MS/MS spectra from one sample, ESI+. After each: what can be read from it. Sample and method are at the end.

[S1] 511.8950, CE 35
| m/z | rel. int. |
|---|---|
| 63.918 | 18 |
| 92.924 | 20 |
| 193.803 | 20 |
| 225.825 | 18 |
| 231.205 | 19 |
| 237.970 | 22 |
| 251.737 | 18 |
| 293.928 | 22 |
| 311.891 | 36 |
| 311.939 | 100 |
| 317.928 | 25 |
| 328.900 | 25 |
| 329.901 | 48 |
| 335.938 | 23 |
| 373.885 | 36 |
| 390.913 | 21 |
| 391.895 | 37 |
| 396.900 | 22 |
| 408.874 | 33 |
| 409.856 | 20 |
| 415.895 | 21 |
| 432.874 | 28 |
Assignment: Likely inorganic or metal-containing ion. It comes off at 874 s.

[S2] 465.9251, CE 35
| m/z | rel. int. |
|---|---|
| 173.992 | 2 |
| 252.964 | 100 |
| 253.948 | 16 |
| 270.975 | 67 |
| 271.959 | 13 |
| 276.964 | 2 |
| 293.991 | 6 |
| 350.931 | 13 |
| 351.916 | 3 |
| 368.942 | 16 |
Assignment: Likely inorganic or metal-containing ion. It comes off at 872 s.

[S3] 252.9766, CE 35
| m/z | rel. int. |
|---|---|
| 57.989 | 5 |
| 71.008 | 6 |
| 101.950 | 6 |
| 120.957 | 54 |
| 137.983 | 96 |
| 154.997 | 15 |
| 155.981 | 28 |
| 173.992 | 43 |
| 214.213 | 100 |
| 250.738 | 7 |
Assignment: Likely inorganic or metal-containing ion. It comes off at 873 s.

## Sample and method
MS platform: Q Exactive
Method: HILIC positive mode DDA
Run type: pooled QC
This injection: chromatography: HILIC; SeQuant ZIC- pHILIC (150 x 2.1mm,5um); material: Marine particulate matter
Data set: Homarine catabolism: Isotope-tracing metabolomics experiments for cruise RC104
